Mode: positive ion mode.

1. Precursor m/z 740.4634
89.059 | 100 <C4H9O2+>
133.085 | 99 <C6H13O3+>
87.044 | 23 <C4H7O2+>
177.111 | 19 <C8H17O4+>
131.069 | 8 <C6H11O3+>
107.070 | 7 <C4H11O3+>
175.095 | 6 <C8H15O4+>
165.895 | 4
523.941 | 4
558.653 | 4
221.060 | 4 <C15H9O2+>
143.059 | 4
500.651 | 4
313.917 | 4
Result: [M+NH4]+ of C32H66O17, probably HO-PEG16-OH, OCCOCCOCCOCCOCCOCCOCCOCCOCCOCCOCCOCCOCCOCCOCCOCCO. Likely class: Organooxygen compounds. tR 4.6 min.
Candidates for C32H66O17 [M+NH4]+, with the chance of each: HO-PEG16-OH, OCCOCCOCCOCCOCCOCCOCCOCCOCCOCCOCCOCCOCCOCCOCCOCCO, p=0.82; something else, p=0.18

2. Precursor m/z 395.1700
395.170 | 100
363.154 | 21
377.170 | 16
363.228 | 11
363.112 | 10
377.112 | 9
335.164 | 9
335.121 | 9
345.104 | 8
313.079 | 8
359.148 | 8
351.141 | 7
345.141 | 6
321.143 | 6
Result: The ion is C20H27O8+. This scan alone may not settle the call. tR 4.6 min.

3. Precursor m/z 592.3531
117.054 | 100 <C5H9O3+>
89.059 | 28 <C4H9O2+>
133.085 | 27 <C6H13O3+>
161.080 | 11 <C7H13O4+>
177.111 | 5 <C8H17O4+>
59.049 | 5 <C3H7O+>
87.043 | 4 <C4H7O2+>
107.070 | 2
131.070 | 2
Result: [M+NH4]+ of C25H50O14, probably COC(=O)COCCOCCOCCOCCOCCOCCOCCOCCOCCOCCOCCO. Likely class: Carboxylic acids and derivatives. tR 4.6 min.
Candidates for C25H50O14 [M+NH4]+, with the chance of each: COC(=O)COCCOCCOCCOCCOCCOCCOCCOCCOCCOCCOCCO, p=0.74; something else, p=0.26

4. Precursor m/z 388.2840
388.284 | 100 <precursor>
229.161 | 1
326.283 | 1 <C23H36N+ (loss of CH2O3)>
370.273 | 1 <C24H36NO2+ (loss of H2O)>
114.091 | 1 <C6H12NO+>
228.159 | 1 <C12H22NO3+>
Result: The ion is C24H38NO3+. tR 4.6 min.
Candidates for C24H37NO3 [M+H]+, with the chance of each: COc1c(CCCCCCCCCCCC(C)(C)O)[nH]c2ccccc2c1=O, p=0.11; CC12CCC3C(CCC4CC5OC5CC43C)C1CC(N1CCC(O)CC1)C2=O, p=0.04; C#CC1(C)CCC=CC1C=C(C)C=CC(C)C(O)C(C)C(O)C(C)NC(C)=O, p=0.03; something else, p=0.82

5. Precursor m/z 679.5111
679.508 | 100 <precursor>
322.248 | 34 <C18H32N3O2+>
209.164 | 19 <C12H21N2O+>
661.494 | 15
435.331 | 15 <C24H43N4O3+>
548.410 | 7
341.244 | 6 <C19H29N6+>
566.423 | 5
339.275 | 4
452.359 | 4
228.159 | 4 <C12H22NO3+>
340.258 | 3 <C18H34N3O3+>
454.324 | 3 <C24H44N3O5+>
114.091 | 3 <C6H12NO+>
Result: Tentative composition C36H67N6O6+. tR 4.6 min.

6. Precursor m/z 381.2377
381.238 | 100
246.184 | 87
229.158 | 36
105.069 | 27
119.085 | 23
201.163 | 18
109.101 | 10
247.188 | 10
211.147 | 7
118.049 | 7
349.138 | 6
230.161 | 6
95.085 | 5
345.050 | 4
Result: Formula candidates: C20H33N2O5+, score 0.84. The first would be C20H32N2O5 as [M+H]+. If C20H33N2O5+: fragment formulas: 246.184 C16H24NO+, 229.158 C16H21O+, 201.163 C15H21+, 119.085 C9H11+, 118.049 C4H8NO3+, 109.101 C8H13+, 105.069 C8H9+, 95.085 C7H11+. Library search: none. tR 4.7 min.

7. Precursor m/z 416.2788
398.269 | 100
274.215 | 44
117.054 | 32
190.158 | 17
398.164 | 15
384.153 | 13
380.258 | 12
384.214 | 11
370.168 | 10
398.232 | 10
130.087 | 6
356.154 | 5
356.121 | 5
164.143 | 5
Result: Small ions: 117.054 C5H9O3+. Formula: undetermined. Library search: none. tR 4.7 min.

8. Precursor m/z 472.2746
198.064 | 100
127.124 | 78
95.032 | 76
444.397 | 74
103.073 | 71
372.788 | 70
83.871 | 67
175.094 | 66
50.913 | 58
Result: The ion is C20H42NO11+. This scan alone may not settle the call. tR 4.7 min.

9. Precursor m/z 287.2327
184.169 | 100 <C11H22NO+>
227.105 | 4
241.119 | 3
269.149 | 2
213.090 | 2
269.117 | 2
Result: Tentative composition C15H31N2O3+. tR 4.8 min.
Candidates for C15H30N2O3 [M+H]+, with the chance of each: carboxymethyl-dimethyl-[3-(octanoylamino)propyl]azanium, CCCCCCCC(=O)NCCC[N+](C)(C)CC(=O)[O-], p=0.49; something else, p=0.51

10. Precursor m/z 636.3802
117.054 | 100 <C5H9O3+>
89.059 | 49 <C4H9O2+>
133.085 | 43 <C6H13O3+>
87.043 | 12 <C4H7O2+>
161.080 | 11 <C7H13O4+>
177.110 | 9 <C8H17O4+>
184.072 | 6
305.155 | 4
449.161 | 4
219.135 | 3
73.101 | 3
332.908 | 3
97.869 | 3
180.064 | 3
Result: [M+NH4]+ of C27H54O15, probably COC(=O)COCCOCCOCCOCCOCCOCCOCCOCCOCCOCCOCCOCCO. Likely class: Carboxylic acids and derivatives. tR 4.8 min.
Candidates for C27H54O15 [M+NH4]+, with the chance of each: COC(=O)COCCOCCOCCOCCOCCOCCOCCOCCOCCOCCOCCOCCO, p=0.73; O=C(O)CCOCCOCCOCCOCCOCCOCCOCCOCCOCCOCCOCCOCCO, p=0.06; something else, p=0.21

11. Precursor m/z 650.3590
117.054 | 100 <C5H9O3+>
103.038 | 51 <C4H7O3+>
161.080 | 12 <C7H13O4+>
89.059 | 11 <C4H9O2+>
133.085 | 10 <C6H13O3+>
87.044 | 6 <C4H7O2+>
147.065 | 6 <C6H11O4+>
103.075 | 5 <C5H11O2+>
59.049 | 4 <C3H7O+>
131.070 | 3
117.091 | 3
163.096 | 3
121.085 | 2
184.074 | 2
Result: [M+NH4]+ of C27H52O16, probably COC(=O)COCCOCCOCCOCCOCCOCCOCCOCCOCCOCCOCCOCC(=O)O. tR 4.8 min.
Candidates for C27H52O16 [M+NH4]+, with the chance of each: COC(=O)COCCOCCOCCOCCOCCOCCOCCOCCOCCOCCOCCOCC(=O)O, p=0.71; something else, p=0.29

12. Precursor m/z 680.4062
117.054 | 100 <C5H9O3+>
89.059 | 27 <C4H9O2+>
133.085 | 25 <C6H13O3+>
161.080 | 12 <C7H13O4+>
87.044 | 6 <C4H7O2+>
177.112 | 5 <C8H17O4+>
59.049 | 5 <C3H7O+>
107.071 | 3
Result: [M+NH4]+ of C29H58O16; best candidate, uncertain: COC(=O)COCCOCCOCCOCCOCCOCCOCCOCCOCCOCCOCCOCCOCCO. tR 4.9 min.
Candidates for C29H58O16 [M+NH4]+, with the chance of each: COC(=O)COCCOCCOCCOCCOCCOCCOCCOCCOCCOCCOCCOCCOCCO, p=0.68; O=C(O)CCOCCOCCOCCOCCOCCOCCOCCOCCOCCOCCOCCOCCOCCO, p=0.03; something else, p=0.29

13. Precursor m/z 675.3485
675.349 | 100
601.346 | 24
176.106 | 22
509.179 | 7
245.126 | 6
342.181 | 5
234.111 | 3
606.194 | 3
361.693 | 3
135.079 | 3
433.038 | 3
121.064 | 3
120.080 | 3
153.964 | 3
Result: Mass differences fit C2H2O3 to 601.346. Small ions: 121.064 C8H9O+, 120.080 C8H10N+. Formula: undetermined. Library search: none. tR 4.9 min.

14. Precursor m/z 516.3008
117.054 | 100 <C5H9O3+>
161.080 | 13 <C7H13O4+>
118.057 | 6
363.278 | 4
383.410 | 4
59.048 | 4
194.971 | 4
83.957 | 3
218.811 | 3
102.119 | 3
218.832 | 3
216.054 | 3
74.976 | 3
483.973 | 3
Result: Ion C22H46NO12+, likely [M+NH4]+ of C22H42O12; structure open. This scan alone may not settle the call. tR 4.9 min.

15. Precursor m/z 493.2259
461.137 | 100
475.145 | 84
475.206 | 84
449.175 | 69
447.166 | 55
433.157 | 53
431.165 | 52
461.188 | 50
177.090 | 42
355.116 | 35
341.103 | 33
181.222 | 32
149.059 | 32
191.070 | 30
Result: Tentative composition C20H38NaO12+. Another ion of the same compound would help confirm this. tR 5.0 min.

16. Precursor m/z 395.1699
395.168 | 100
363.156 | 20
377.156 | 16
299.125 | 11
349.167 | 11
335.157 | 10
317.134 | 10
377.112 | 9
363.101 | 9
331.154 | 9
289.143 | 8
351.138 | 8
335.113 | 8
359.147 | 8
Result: The ion is C20H27O8+. This scan alone may not settle the call. tR 5.0 min.

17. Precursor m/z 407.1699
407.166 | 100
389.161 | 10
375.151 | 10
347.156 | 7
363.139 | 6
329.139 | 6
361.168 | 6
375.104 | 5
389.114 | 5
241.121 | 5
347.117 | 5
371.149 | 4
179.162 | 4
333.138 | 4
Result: Ion C21H27O8+, likely [M+H]+ of C21H26O8; structure open. tR 5.0 min.

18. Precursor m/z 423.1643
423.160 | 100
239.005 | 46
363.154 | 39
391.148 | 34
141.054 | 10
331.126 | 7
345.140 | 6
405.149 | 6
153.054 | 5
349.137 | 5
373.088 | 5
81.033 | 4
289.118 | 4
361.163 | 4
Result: The ion is C21H27O9+. This scan alone may not settle the call. tR 5.1 min.

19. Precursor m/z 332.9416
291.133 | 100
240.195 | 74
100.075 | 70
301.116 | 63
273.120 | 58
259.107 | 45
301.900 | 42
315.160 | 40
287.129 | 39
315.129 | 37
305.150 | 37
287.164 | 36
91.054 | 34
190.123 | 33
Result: Small ions: 100.075 C5H10NO+, 91.054 C7H7+. Formula: undetermined. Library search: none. tR 5.2 min.

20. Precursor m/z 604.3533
117.054 | 100 <C5H9O3+>
161.081 | 10
59.049 | 6 <C3H7O+>
377.762 | 4
272.074 | 4
165.148 | 3
271.132 | 3
56.994 | 3
51.924 | 3
50.010 | 3
Result: Ion C26H54NO14+, likely [M+NH4]+ of C26H50O14; structure open. This scan alone may not settle the call. tR 5.2 min.
Candidates for C26H50O14 [M+NH4]+, with the chance of each: CCOC(=O)CCOCCOCCOCCOCCOCCOCCOCCOCCOCCOCC(=O)OC, p=0.42; COC(=O)CCOCCOCCOCCOCCOCCOCCOCCOCCOCCOCCC(=O)OC, p=0.12; something else, p=0.46

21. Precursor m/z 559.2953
117.054 | 100 <C5H9O3+>
541.187 | 20
527.204 | 14
109.064 | 9 <C7H9O+>
151.076 | 7
255.038 | 6
224.829 | 6
393.209 | 6 <C18H33O9+>
486.204 | 6
161.080 | 6 <C7H13O4+>
491.117 | 6
273.109 | 5
246.727 | 5
267.138 | 5
Result: [M+H]+ of C24H46O14, probably O=C(O)CCOCCOCCOCCOCCOCCOCCOCCOCCOCCOCCC(=O)O. tR 5.2 min.
Candidates for C24H46O14 [M+H]+, with the chance of each: O=C(O)CCOCCOCCOCCOCCOCCOCCOCCOCCOCCOCCC(=O)O, p=0.70; something else, p=0.30

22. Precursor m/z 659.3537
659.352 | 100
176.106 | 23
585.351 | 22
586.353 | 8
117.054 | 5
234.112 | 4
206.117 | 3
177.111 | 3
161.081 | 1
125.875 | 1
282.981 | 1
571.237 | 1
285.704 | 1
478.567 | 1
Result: Mass differences fit C2H2O3 to 585.351. Small ions: 117.054 C5H9O3+. Formula: undetermined. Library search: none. tR 5.2 min.

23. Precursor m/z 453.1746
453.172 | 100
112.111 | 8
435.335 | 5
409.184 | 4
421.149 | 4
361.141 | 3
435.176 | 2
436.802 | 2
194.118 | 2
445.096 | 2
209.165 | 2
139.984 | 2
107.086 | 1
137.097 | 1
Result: Mass differences fit CO2 to 409.184. Small ions: 112.111 C7H14N+. Formula: undetermined. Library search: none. tR 5.3 min.

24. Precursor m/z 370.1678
128.052 | 100 <C6H10NS+>
84.044 | 53 <C4H6NO+>
370.163 | 32 <precursor>
127.075 | 25 <C7H11O2+>
184.078 | 15 <C9H14NOS+>
94.064 | 15 <C6H8N+>
118.031 | 11 <C4H8NOS+>
109.064 | 10 <C7H9O+>
310.144 | 8
254.120 | 8 <C13H20NO2S+>
67.054 | 7 <C5H7+>
220.132 | 6 <C13H18NO2+>
167.051 | 5 <C9H11OS+>
116.015 | 4 <C4H6NOS+>
Result: Ion C18H28NO5S+, likely [M+H]+ of C18H27NO5S; structure open. tR 5.3 min.

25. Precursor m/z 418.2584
418.258 | 100 <precursor>
344.221 | 69 <C21H30NO3+ (loss of C3H6O2)>
358.165 | 3
400.212 | 2
386.163 | 2
98.094 | 2
358.127 | 2
400.177 | 1
368.154 | 1
Result: Ion C24H36NO5+, likely [M+H]+ of C24H35NO5; structure open. tR 5.3 min.

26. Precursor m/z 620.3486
117.054 | 100 <C5H9O3+>
161.080 | 10 <C7H13O4+>
59.049 | 6 <C3H7O+>
589.923 | 3
Result: [M+NH4]+ of C26H50O15; best candidate, uncertain: COC(=O)COCCOCCOCCOCCOCCOCCOCCOCCOCCOCCOCC(=O)OC. Likely class: Carboxylic acids and derivatives. tR 5.4 min.
Candidates for C26H50O15 [M+NH4]+, with the chance of each: COC(=O)COCCOCCOCCOCCOCCOCCOCCOCCOCCOCCOCC(=O)OC, p=0.60; O=C(O)CCOCCOCCOCCOCCOCCOCCOCCOCCOCCOCCOCCC(=O)O, p=0.04; something else, p=0.36

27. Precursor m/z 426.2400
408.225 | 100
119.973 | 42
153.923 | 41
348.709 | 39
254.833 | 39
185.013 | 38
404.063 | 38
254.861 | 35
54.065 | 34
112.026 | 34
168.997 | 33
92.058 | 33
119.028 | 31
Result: Tentative composition C23H37ClNO4+. This scan alone may not settle the call. tR 5.4 min.

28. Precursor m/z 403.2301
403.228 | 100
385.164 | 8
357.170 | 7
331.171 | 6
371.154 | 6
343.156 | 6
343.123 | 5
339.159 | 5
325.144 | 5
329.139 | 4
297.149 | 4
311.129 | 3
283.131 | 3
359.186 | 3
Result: Tentative composition C18H36NaO8+. This scan alone may not settle the call. tR 5.4 min.

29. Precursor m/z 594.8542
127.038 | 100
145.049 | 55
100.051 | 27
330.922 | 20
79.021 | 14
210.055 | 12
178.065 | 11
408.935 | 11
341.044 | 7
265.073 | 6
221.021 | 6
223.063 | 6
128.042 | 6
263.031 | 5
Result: Small ions: 145.049 C6H9O4+, 127.038 C6H7O3+. Formula: undetermined. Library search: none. tR 5.4 min.

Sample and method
Source given for the study: environmental samples
Instrument: LTQ Orbitrap Elite
Material: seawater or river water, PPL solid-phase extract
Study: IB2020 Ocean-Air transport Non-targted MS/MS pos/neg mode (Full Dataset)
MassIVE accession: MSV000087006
